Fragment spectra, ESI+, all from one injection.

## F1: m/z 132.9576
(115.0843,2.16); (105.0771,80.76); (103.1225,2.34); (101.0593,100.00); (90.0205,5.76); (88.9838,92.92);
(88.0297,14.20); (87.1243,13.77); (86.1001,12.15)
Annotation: Likely inorganic or metal-containing ion. A better scan would help confirm this. Eluted at 10.3 min.

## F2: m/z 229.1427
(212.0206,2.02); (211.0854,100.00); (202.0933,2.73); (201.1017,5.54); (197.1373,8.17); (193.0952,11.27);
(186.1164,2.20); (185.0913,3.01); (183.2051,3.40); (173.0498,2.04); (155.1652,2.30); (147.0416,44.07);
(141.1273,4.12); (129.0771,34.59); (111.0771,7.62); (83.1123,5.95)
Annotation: Ion formula probably C12H21O4+. A better scan would help confirm this. Some main peaks are unassigned, so the spectrum may be mixed. Eluted at 10.3 min.

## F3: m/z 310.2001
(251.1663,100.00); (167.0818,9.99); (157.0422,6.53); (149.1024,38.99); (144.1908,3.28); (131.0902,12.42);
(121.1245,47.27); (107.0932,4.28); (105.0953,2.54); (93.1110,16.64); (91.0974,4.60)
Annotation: Composition C15H29NNaO4+; not identified further. This ion alone may not settle the call. Some main peaks are unassigned, so the spectrum may be mixed. Eluted at 10.3 min.

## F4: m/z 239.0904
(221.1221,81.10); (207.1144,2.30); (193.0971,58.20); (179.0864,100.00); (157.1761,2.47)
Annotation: Ion formula probably C12H15O5+. A better scan would help confirm this. Some main peaks are unassigned, so the spectrum may be mixed. Eluted at 10.3 min.

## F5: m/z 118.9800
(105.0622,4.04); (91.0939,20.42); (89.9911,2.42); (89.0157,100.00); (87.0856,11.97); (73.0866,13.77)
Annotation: Likely inorganic or metal-containing ion. A better scan would help confirm this. Eluted at 10.3 min.

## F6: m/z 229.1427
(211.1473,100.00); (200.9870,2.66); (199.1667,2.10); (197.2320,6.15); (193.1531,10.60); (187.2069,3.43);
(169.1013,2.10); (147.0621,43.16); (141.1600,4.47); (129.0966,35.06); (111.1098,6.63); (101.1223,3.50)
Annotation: Composition C12H21O4+; not identified further. A better scan would help confirm this. Some main peaks are unassigned, so the spectrum may be mixed. Eluted at 10.3 min.

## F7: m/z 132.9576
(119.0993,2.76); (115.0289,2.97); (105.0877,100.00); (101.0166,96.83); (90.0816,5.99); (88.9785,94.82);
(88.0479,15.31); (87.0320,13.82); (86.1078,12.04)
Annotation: Likely inorganic or metal-containing ion. A better scan would help confirm this. Eluted at 10.3 min.

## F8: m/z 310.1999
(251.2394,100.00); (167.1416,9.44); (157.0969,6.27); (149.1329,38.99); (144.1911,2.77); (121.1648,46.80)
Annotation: Ion formula probably C15H29NNaO4+. This ion alone may not settle the call. Some main peaks are unassigned, so the spectrum may be mixed. Eluted at 10.3 min.

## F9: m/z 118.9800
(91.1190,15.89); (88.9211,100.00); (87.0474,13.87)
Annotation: Likely inorganic or metal-containing ion. A better scan would help confirm this. Eluted at 10.3 min.

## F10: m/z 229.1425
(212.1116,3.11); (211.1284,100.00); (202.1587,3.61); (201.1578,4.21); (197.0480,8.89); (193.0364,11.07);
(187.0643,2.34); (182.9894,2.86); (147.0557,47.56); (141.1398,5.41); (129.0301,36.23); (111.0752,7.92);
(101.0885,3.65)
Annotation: Ion formula probably C12H21O4+. A better scan would help confirm this. Eluted at 10.4 min.

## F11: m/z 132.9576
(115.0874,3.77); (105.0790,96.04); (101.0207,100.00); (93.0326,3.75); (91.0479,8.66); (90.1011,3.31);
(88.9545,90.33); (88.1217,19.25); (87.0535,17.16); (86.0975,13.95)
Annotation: Likely inorganic or metal-containing ion. A better scan would help confirm this. Eluted at 10.4 min.

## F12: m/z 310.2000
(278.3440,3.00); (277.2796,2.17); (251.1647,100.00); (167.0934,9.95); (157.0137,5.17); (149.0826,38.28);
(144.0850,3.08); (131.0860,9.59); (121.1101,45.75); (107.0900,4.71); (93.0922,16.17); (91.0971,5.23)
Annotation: Ion C15H29NNaO4+, likely [M+Na]+ of C15H29NO4; structure open. Likely class: Fatty Acyls. This ion alone may not settle the call. Eluted at 10.4 min.
Annotated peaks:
- 251.1647: C15H23O3+ (loss of H6NNaO)
- 131.0860: C10H11+ (loss of C5H18NNaO4)

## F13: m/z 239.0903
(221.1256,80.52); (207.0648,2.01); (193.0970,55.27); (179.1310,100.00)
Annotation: Ion formula probably C12H15O5+. A better scan would help confirm this. Some main peaks are unassigned, so the spectrum may be mixed. Eluted at 10.4 min.

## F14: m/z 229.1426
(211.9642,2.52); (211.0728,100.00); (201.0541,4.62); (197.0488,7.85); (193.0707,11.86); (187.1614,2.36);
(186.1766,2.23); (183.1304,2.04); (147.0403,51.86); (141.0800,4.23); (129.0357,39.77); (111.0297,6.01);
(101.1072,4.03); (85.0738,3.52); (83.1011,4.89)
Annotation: Composition C12H21O4+; not identified further. A better scan would help confirm this. Some main peaks are unassigned, so the spectrum may be mixed. Eluted at 10.4 min.

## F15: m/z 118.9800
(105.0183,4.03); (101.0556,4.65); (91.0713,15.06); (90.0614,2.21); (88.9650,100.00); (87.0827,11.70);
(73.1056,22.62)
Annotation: Likely inorganic or metal-containing ion. A better scan would help confirm this. Eluted at 10.4 min.

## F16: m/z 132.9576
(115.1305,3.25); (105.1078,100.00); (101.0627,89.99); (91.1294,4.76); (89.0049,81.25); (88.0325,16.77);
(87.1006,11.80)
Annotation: Likely inorganic or metal-containing ion. A better scan would help confirm this. Eluted at 10.4 min.

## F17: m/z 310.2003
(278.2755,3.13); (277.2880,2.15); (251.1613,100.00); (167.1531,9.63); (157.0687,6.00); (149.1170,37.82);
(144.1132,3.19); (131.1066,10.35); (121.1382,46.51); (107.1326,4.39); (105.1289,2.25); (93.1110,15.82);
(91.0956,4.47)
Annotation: Ion formula probably C15H29NNaO4+. This ion alone may not settle the call. Eluted at 10.4 min.
Annotated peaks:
- 251.1613: C13H24NaO3+ (loss of C2H5NO)
- 149.1170: C7H17O3+ (loss of C8H12NNaO)
- 131.1066: C7H15O2+ (loss of C8H14NNaO2)

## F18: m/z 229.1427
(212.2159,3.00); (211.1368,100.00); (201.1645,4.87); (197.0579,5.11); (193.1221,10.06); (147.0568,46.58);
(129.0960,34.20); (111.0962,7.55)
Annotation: Ion formula probably C12H21O4+. A better scan would help confirm this. Some main peaks are unassigned, so the spectrum may be mixed. Eluted at 10.4 min.

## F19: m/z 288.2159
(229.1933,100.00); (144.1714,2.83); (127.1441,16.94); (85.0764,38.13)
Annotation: Ion formula probably C15H30NO4+. A better scan would help confirm this. Some main peaks are unassigned, so the spectrum may be mixed. Eluted at 10.4 min.

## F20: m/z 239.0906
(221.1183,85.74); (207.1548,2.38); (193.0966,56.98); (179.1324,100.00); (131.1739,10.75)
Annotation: Ion formula probably C12H15O5+. A better scan would help confirm this. Some main peaks are unassigned, so the spectrum may be mixed. Eluted at 10.4 min.

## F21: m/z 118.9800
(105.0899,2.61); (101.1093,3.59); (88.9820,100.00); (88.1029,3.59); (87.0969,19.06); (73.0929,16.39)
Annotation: Likely inorganic or metal-containing ion. A better scan would help confirm this. Eluted at 10.4 min.

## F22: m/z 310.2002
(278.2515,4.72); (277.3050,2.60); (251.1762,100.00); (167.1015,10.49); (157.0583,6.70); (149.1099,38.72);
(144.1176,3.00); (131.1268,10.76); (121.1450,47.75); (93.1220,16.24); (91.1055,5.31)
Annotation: Ion formula probably C15H29NNaO4+. This ion alone may not settle the call. Some main peaks are unassigned, so the spectrum may be mixed. Eluted at 10.4 min.

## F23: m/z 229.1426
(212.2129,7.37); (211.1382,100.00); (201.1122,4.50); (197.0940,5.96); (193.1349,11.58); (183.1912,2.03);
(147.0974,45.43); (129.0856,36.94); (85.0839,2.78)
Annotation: Ion formula probably C12H21O4+. A better scan would help confirm this. Some main peaks are unassigned, so the spectrum may be mixed. Eluted at 10.4 min.

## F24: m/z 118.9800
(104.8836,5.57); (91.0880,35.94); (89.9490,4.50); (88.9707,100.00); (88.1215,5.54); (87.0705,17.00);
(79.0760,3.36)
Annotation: Likely inorganic or metal-containing ion. A better scan would help confirm this. Eluted at 10.4 min.

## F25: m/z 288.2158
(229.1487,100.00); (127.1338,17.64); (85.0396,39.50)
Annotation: Ion formula probably C15H30NO4+. A better scan would help confirm this. Some main peaks are unassigned, so the spectrum may be mixed. Eluted at 10.4 min.

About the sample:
Sample origin: Homo sapiens
MS platform: LTQ Orbitrap Velos (Thermo Scientific)
Study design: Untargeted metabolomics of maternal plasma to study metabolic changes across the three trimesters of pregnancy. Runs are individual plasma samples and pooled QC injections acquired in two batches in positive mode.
Sample: material: maternal plasma
Project: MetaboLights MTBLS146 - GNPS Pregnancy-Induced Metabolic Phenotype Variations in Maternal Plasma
Keywords: Homo sapiens
